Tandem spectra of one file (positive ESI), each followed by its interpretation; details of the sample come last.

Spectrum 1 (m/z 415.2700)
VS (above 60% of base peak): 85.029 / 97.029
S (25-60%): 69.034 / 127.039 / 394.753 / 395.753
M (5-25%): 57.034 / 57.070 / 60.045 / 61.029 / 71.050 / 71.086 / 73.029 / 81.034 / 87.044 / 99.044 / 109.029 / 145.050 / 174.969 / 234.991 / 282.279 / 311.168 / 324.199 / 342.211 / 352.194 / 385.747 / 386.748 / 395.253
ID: Tentative formulas, best first: C22H39O7+ (70% of fragment height). If right, neutral C22H38O7, [M+H]+. If C22H39O7+: peaks explained: 145.050 C6H9O4+, 127.039 C6H7O3+, 109.029 C6H5O2+, 99.044 C5H7O2+, 97.029 C5H5O2+, 87.044 C4H7O2+, 85.029 C4H5O2+, 81.034 C5H5O+, 73.029 C3H5O2+, 71.086 C5H11+, 71.050 C4H7O+, 69.034 C4H5O+, 61.029 C2H5O2+, 57.070 C4H9+, 57.034 C3H5O+. Elutes at 553 s.

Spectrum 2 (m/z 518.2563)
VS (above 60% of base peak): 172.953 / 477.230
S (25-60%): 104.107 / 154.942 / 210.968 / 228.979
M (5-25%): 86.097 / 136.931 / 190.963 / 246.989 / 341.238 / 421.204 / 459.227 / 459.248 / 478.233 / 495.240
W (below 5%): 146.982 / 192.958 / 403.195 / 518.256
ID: Low-mass fragments fit 104.107 C5H14NO+, 86.097 C5H12N+. Elutes at 409 s.

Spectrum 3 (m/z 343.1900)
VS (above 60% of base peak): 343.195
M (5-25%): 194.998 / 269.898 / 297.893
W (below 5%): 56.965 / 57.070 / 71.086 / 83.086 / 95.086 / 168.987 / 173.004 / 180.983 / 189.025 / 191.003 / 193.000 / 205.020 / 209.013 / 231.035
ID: Low-mass fragments fit 95.086 C7H11+, 83.086 C6H11+, 71.086 C5H11+, 57.070 C4H9+. Elutes at 473 s.

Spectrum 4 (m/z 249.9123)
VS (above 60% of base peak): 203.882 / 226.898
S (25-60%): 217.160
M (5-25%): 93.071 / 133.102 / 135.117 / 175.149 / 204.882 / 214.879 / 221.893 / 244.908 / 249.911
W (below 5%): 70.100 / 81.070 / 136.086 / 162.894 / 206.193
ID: Reads as inorganic or metal-containing ion. Elutes at 527 s.

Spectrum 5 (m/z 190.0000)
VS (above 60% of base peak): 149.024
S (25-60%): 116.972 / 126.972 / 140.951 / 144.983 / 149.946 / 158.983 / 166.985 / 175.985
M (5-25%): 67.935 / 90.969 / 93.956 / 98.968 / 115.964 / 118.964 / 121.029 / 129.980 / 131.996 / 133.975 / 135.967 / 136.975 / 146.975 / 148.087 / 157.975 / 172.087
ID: Reads as inorganic or metal-containing ion. Elutes at 508 s.

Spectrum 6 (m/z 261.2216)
VS (above 60% of base peak): 261.221 [C18H29O+ precursor]
S (25-60%): 81.070 [C6H9+] / 121.101 [C9H13+] / 243.211 [C18H27+]
M (5-25%): 67.055 [C5H7+] / 79.054 [C6H7+] / 91.054 [C7H7+] / 93.070 [C7H9+] / 95.086 [C7H11+] / 105.070 [C8H9+] / 107.086 [C8H11+] / 109.101 [C8H13+] / 119.086 [C9H11+] / 131.086 [C10H11+] / 133.101 [C10H13+] / 135.117 [C10H15+] / 145.101 [C11H13+] / 147.117 [C11H15+] / 149.133 [C11H17+] / 159.117 [C12H15+] / 161.133 [C12H17+] / 163.148 [C12H19+] / 173.133 [C13H17+] / 187.149 [C14H19+] / 244.215
W (below 5%): 83.086 [C6H11+] / 169.800 / 225.064
ID: A weak lead: FA 18:3, C18H30O2, [M+H-H2O]+. Elutes at 450 s.

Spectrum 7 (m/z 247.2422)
VS (above 60% of base peak): 124.087 / 247.243 [C18H31+ precursor]
S (25-60%): 81.070 [C6H9+] / 93.070 [C7H9+] / 95.086 [C7H11+] / 107.086 [C8H11+] / 121.101 [C9H13+] / 135.117 [C10H15+] / 149.133 [C11H17+]
M (5-25%): 55.055 [C4H7+] / 57.070 [C4H9+] / 67.055 [C5H7+] / 69.070 [C5H9+] / 79.054 [C6H7+] / 83.086 [C6H11+] / 97.101 [C7H13+] / 109.101 [C8H13+] / 123.117 [C9H15+] / 151.148 [C11H19+] / 163.149 [C12H19+] / 177.164 [C13H21+] / 191.179 [C14H23+] / 205.195 [C15H25+]
W (below 5%): 91.927 / 122.105 / 137.133 [C10H17+] / 165.164 [C12H21+] / 224.904
ID: Composition C18H31+; not identified further. Elutes at 502 s.

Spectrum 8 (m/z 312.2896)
VS (above 60% of base peak): 271.263 [C17H35O2+]
M (5-25%): 57.070 [C4H9+] / 69.070 [C5H9+] / 71.086 [C5H11+] / 83.086 [C6H11+] / 85.101 [C6H13+] / 97.101 [C7H13+] / 103.076 [C5H11O2+] / 117.091 [C6H13O2+] / 272.266
W (below 5%): 55.055 / 81.070 / 89.060 / 95.086 [C7H11+] / 97.065 / 111.081 / 125.097 / 131.107 / 135.117 / 149.133
ID: Ion formula probably C19H38NO2+. Elutes at 551 s.

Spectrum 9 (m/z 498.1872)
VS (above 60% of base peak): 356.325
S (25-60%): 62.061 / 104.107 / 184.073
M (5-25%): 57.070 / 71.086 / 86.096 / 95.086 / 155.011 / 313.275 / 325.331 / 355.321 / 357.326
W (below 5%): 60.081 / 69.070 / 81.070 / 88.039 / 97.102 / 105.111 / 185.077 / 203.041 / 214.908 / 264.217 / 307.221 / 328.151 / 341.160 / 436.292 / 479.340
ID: Low-mass fragments fit 104.107 C5H14NO+, 95.086 C7H11+, 86.096 C5H12N+, 71.086 C5H11+, 62.061 C2H8NO+, 57.070 C4H9+. Elutes at 430 s.

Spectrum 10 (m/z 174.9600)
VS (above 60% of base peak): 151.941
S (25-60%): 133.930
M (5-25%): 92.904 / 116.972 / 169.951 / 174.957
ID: Reads as inorganic or metal-containing ion. Elutes at 449 s.

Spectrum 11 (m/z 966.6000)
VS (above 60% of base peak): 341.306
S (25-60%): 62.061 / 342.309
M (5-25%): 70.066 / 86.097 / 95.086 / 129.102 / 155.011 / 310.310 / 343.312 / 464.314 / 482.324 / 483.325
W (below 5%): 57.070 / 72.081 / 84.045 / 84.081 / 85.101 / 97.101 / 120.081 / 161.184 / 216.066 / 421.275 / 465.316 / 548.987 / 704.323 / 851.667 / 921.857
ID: Low-mass fragments fit 129.102 C6H13N2O+, 95.086 C7H11+, 86.097 C5H12N+, 70.066 C4H8N+, 62.061 C2H8NO+. Elutes at 407 s.

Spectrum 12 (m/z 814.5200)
VS (above 60% of base peak): 104.107 [C5H14NO+]
S (25-60%): 86.097 [C5H12N+] / 184.074 [C5H15NO4P+]
M (5-25%): 70.065 [C4H8N+] / 72.081 [C4H10N+] / 105.111
W (below 5%): 84.081 / 120.081 [C8H10N+] / 129.103 / 144.076 / 297.139 / 524.373
ID: Ion formula probably C36H82NO14P2+. Another ion of the same compound would help confirm this. Elutes at 415 s.

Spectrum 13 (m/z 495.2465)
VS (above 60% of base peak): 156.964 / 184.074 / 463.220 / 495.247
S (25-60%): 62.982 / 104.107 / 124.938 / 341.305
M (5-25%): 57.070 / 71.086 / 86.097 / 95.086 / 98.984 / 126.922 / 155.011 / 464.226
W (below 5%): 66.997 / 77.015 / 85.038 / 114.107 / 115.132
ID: Precursor loses CH4O to 463.220. Low-mass fragments fit 104.107 C5H14NO+, 95.086 C7H11+, 86.097 C5H12N+, 71.086 C5H11+, 57.070 C4H9+. Elutes at 475 s.

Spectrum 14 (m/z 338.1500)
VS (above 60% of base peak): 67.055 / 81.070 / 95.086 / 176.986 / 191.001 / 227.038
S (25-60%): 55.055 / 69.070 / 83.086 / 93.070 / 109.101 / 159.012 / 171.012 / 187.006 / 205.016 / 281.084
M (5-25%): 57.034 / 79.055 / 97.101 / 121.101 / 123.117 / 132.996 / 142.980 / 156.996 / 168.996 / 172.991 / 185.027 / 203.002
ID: Low-mass fragments fit 123.117 C9H15+, 121.101 C9H13+, 109.101 C8H13+, 97.101 C7H13+, 95.086 C7H11+, 93.070 C7H9+, 83.086 C6H11+, 81.070 C6H9+, 79.055 C6H7+, 69.070 C5H9+, 67.055 C5H7+, 57.034 C3H5O+, 55.055 C4H7+. Elutes at 452 s.

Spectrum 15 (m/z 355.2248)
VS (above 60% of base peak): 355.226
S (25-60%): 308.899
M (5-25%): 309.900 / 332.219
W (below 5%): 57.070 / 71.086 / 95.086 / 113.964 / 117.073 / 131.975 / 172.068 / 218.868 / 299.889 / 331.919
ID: Ion formula probably C21H32NaO3+. This scan alone may not settle the call. Elutes at 456 s.

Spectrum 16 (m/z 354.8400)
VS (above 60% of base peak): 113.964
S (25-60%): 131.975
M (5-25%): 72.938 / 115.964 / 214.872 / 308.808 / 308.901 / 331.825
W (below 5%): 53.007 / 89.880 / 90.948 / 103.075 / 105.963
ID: Reads as inorganic or metal-containing ion. Elutes at 552 s.

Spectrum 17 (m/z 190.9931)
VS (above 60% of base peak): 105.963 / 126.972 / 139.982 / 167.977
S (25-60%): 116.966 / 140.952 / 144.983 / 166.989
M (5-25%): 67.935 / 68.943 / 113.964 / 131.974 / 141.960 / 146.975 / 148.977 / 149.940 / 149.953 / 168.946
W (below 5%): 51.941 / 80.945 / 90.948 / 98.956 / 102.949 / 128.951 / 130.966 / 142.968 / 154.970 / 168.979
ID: Reads as inorganic or metal-containing ion. Elutes at 725 s.

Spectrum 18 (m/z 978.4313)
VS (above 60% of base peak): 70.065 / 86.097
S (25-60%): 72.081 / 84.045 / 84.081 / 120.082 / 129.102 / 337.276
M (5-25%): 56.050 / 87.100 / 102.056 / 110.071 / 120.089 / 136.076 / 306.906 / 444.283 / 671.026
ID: Low-mass fragments fit 136.076 C8H10NO+, 129.102 C6H13N2O+, 120.082 C8H10N+, 110.071 C5H8N3+, 102.056 C4H8NO2+, 86.097 C5H12N+, 84.081 C5H10N+, 84.045 C4H6NO+, 72.081 C4H10N+, 70.065 C4H8N+, 56.050 C3H6N+. Elutes at 713 s.

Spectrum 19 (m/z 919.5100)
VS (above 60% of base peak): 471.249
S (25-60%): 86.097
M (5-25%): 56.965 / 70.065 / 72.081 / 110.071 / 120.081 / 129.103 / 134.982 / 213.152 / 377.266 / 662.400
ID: Low-mass fragments fit 129.103 C6H13N2O+, 120.081 C8H10N+, 110.071 C5H8N3+, 86.097 C5H12N+, 72.081 C4H10N+, 70.065 C4H8N+. Elutes at 425 s.

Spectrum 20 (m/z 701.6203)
VS (above 60% of base peak): 384.327 [C26H42NO+] / 401.354 [C26H45N2O+]
S (25-60%): 105.070 [C8H9+] / 117.070 [C9H9+] / 131.086 [C10H11+]
M (5-25%): 59.049 [C3H7O+] / 115.845 / 125.917 / 145.102 [C11H13+] / 385.331 / 402.360 / 457.023 / 467.858 / 665.605
W (below 5%): 85.978
ID: [M+H]+ of C44H80N2O4; a weak lead is CCCCCCC(O)CCCCCCCCCCC(=O)NCc1cccc(CNC(=O)CCCCCCCCCCC(O)CCCCCC)c1 or something close to it. Elutes at 534 s.
Structure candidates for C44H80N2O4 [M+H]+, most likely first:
  CCCCCCC(O)CCCCCCCCCCC(=O)NCc1cccc(CNC(=O)CCCCCCCCCCC(O)CCCCCC)c1 51%
  other 49%

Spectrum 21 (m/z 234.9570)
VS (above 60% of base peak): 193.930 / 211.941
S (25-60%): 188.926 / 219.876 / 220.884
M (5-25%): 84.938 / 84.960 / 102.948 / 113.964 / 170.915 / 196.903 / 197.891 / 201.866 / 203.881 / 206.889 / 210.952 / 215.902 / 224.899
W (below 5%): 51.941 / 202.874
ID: Reads as inorganic or metal-containing ion. Elutes at 723 s.

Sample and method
Sample origin: Mus musculus
MS platform: Q Exactive
Method: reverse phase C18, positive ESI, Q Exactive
Extract: methanol-water (1:1)
Study: ABX 3D Mouse Plates 1-16
